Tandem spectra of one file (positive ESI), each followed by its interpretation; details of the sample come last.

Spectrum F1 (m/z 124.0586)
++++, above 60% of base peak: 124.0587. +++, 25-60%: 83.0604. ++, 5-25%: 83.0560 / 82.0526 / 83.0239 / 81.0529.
Likely Nicotinamide, NC(=O)c1cccnc1 (C6H6N2O, [M+H]+). Class: Pyridines and derivatives. The selected precursor is its M+1 isotope peak. The spectrum may be mixed. Elutes at 341 s.

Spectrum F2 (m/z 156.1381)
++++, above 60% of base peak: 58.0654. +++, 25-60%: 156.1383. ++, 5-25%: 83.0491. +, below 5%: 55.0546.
Likely Triacetonamine, CC1(C)CC(=O)CC(C)(C)N1 (C9H17NO, [M+H]+). Elutes at 343 s.
Chance of each structure for C9H17NO [M+H]+: Triacetonamine, CC1(C)CC(=O)CC(C)(C)N1 86% | other 14%
Peaks: 58.0654 C3H8N+ loss of C6H10O | 83.0491 C5H7O+ loss of C4H11N | 156.1383 C9H18NO+ precursor

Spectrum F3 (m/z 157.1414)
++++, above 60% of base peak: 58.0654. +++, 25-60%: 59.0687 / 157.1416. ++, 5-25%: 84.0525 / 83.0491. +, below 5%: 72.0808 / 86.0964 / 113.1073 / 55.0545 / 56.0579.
Likely Triacetonamine, CC1(C)CC(=O)CC(C)(C)N1 (C9H17NO, [M+H]+). The selected precursor is its M+1 isotope peak. Elutes at 345 s.

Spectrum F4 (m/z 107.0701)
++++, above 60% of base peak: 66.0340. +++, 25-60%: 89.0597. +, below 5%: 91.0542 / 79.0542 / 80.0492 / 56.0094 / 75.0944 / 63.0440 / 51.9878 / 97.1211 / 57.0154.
Composition C4H11O3+; not identified further. Much of the strong signal is not assigned to this ion. Elutes at 348 s.

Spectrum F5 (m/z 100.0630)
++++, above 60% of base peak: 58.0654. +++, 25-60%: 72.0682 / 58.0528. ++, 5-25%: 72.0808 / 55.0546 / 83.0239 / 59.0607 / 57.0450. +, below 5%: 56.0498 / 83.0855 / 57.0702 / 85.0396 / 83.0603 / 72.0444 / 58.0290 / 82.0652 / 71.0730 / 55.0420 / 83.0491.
Mass differences fit CO to 72.0682, C2H2O to 58.0528. Small ions: 59.0607 C2H7N2+, 58.0654 C3H8N+, 57.0450 C2H5N2+, 55.0546 C4H7+. Formula: undetermined. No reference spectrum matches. Elutes at 349 s.

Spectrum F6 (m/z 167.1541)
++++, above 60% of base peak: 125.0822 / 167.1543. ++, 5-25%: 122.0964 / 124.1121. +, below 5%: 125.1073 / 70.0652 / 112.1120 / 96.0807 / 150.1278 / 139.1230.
Ion formula probably C10H19N2+. Much of the strong signal is not assigned to this ion. Elutes at 355 s.

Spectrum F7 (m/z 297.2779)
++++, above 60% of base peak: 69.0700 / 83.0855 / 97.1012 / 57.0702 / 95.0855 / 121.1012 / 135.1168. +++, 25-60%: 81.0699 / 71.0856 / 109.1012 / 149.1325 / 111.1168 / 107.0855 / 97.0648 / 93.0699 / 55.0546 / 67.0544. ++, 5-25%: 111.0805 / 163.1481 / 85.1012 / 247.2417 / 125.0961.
A weak lead: FA 18:1 methyl ester, C19H36O2, [M+H]+. Elutes at 360 s.
Peaks: 55.0546 C4H7+ | 57.0702 C4H9+ | 67.0544 C5H7+ | 69.0700 C5H9+ | 71.0856 C5H11+ | 81.0699 C6H9+ | 83.0855 C6H11+ | 85.1012 C6H13+ | 93.0699 C7H9+ | 95.0855 C7H11+ | 97.0648 C6H9O+ | 97.1012 C7H13+ | 107.0855 C8H11+ | 109.1012 C8H13+ | 111.0805 C7H11O+ | 111.1168 C8H15+ | 121.1012 C9H13+ | 125.0961 C8H13O+ | 135.1168 C10H15+ | 149.1325 C11H17+ | 163.1481 C12H19+ | 247.2417 C18H31+ loss of CH6O2

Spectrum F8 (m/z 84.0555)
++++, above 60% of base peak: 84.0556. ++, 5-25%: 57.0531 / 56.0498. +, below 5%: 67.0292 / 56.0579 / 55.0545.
Ion C3H6N3+, likely [M+H]+ of C3H5N3; structure open. Elutes at 362 s.

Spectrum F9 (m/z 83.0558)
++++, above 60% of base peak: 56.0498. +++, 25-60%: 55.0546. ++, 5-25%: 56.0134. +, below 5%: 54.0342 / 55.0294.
Formula: undetermined. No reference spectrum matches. The spectrum may be mixed. Elutes at 363 s.

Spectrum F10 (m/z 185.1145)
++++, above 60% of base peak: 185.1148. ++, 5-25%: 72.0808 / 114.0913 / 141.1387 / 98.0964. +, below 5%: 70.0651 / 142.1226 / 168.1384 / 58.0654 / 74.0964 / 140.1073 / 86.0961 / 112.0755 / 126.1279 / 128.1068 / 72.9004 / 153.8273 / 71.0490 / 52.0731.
Small ions: 140.1073 C8H14NO+, 114.0913 C6H12NO+, 74.0964 C4H12N+. Formula: undetermined. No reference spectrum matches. Elutes at 375 s.

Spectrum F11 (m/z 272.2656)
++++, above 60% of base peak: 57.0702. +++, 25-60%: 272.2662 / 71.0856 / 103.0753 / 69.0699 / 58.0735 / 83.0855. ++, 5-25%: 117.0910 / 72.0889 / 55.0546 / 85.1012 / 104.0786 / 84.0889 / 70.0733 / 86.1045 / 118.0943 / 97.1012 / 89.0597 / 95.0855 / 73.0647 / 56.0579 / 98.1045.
Ion C17H35O2+, likely [M+H]+ of C17H34O2; structure open. The selected precursor is its M+1 isotope peak. Elutes at 377 s.

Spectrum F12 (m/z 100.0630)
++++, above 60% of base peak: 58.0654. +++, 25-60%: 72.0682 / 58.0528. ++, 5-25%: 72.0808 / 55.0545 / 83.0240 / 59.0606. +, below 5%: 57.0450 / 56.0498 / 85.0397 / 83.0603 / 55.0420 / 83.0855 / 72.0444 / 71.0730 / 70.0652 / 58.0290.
Mass differences fit CO to 72.0682, C2H2O to 58.0528. Small ions: 59.0606 C2H7N2+, 58.0654 C3H8N+, 55.0545 C4H7+. Formula: undetermined. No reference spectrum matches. Elutes at 381 s.

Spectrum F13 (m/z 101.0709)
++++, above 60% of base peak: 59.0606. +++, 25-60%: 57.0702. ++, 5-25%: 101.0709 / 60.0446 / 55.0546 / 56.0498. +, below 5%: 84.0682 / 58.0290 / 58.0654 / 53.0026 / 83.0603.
Ion C4H9N2O+, likely [M+H]+ of C4H8N2O; structure open. The spectrum may be mixed. Elutes at 381 s.
Peaks: 56.0498 C3H6N+ loss of CH3NO | 59.0606 C2H7N2+ loss of C2H2O | 60.0446 C2H6NO+ loss of C2H3N | 101.0709 C4H9N2O+ precursor

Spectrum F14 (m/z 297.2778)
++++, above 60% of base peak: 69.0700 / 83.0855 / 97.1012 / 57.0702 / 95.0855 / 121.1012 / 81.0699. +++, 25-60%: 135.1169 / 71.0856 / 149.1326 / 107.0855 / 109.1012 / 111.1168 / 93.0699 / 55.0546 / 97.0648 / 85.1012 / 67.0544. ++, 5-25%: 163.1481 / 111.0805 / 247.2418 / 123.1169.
A weak lead: FA 18:1 methyl ester, C19H36O2, [M+H]+. Elutes at 383 s.
Peaks: 55.0546 C4H7+ | 57.0702 C4H9+ | 67.0544 C5H7+ | 69.0700 C5H9+ | 71.0856 C5H11+ | 81.0699 C6H9+ | 83.0855 C6H11+ | 85.1012 C6H13+ | 93.0699 C7H9+ | 95.0855 C7H11+ | 97.0648 C6H9O+ | 97.1012 C7H13+ | 107.0855 C8H11+ | 109.1012 C8H13+ | 111.0805 C7H11O+ | 111.1168 C8H15+ | 121.1012 C9H13+ | 123.1169 C9H15+ | 135.1169 C10H15+ | 149.1326 C11H17+ | 163.1481 C12H19+ | 247.2418 C18H31+ loss of CH6O2

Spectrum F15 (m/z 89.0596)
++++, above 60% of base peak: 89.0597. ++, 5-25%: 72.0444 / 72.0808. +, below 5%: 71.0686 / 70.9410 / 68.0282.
Ion formula probably C4H9O2+. Elutes at 387 s.

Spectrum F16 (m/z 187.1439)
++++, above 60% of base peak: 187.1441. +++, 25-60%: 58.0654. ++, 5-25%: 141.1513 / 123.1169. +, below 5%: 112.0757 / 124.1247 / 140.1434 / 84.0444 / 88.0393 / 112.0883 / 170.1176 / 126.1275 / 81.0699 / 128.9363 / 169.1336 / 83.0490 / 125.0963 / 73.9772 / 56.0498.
Tentatively 2,2,6,6-tetramethyl-4-nitropiperidine, CC1(C)CC([N+](=O)[O-])CC(C)(C)N1 (C9H18N2O2, [M+H]+). Elutes at 389 s.
Chance of each structure for C9H18N2O2 [M+H]+: 2,2,6,6-tetramethyl-4-nitropiperidine, CC1(C)CC([N+](=O)[O-])CC(C)(C)N1 62% | other 38%
Peaks: 58.0654 C3H8N+ | 112.0757 C6H10NO+ loss of C3H9NO | 187.1441 C9H19N2O2+ precursor

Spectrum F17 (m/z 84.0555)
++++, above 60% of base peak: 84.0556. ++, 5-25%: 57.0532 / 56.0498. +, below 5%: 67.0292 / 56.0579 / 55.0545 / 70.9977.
Ion C3H6N3+, likely [M+H]+ of C3H5N3; structure open. Elutes at 390 s.

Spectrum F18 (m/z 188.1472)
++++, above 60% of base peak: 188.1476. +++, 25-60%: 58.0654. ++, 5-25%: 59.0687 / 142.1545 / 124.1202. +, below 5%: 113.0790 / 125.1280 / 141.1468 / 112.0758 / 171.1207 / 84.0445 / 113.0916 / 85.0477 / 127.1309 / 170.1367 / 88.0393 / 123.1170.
Tentatively 2,2,6,6-tetramethyl-4-nitropiperidine, CC1(C)CC([N+](=O)[O-])CC(C)(C)N1 (C9H18N2O2, [M+H]+). The selected precursor is its M+1 isotope peak. Elutes at 392 s.

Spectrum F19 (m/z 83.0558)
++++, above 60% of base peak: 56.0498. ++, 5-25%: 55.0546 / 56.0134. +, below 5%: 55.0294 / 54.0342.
Formula: undetermined. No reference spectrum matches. The spectrum may be mixed. Elutes at 392 s.

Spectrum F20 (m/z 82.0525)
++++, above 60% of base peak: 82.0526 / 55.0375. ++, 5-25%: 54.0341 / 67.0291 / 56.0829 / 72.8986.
Small ions: 67.0291 C3H3N2+, 54.0341 C3H4N+. Formula: undetermined. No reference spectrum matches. Elutes at 398 s.

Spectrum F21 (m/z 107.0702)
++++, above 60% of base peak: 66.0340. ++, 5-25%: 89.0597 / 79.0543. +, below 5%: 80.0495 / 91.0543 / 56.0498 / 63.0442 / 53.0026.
Composition C4H11O3+; not identified further. Much of the strong signal is not assigned to this ion. Elutes at 403 s.

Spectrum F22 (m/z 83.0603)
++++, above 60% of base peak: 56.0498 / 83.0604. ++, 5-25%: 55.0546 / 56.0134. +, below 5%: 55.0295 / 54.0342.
Tentatively Fomepizole, Cc1cn[nH]c1 (C4H6N2, [M+H]+). This scan alone may not settle the call. Elutes at 405 s.
Chance of each structure for C4H6N2 [M+H]+: Fomepizole, Cc1cn[nH]c1 65% | 4-methylimidazole, Cc1cnc[nH]1 6% | other 29%
Peaks: 56.0498 C3H6N+ loss of HCN | 83.0604 C4H7N2+ precursor

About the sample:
Sample origin: Mus musculus
Acquired on: Thermo Exactive Plus Orbitrap
Material: bone marrow-derived macrophages
Treatment: medium control (no LPS, complete medium)
Time: 9 h
Method: HILIC, positive mode
Genotype: wild type
This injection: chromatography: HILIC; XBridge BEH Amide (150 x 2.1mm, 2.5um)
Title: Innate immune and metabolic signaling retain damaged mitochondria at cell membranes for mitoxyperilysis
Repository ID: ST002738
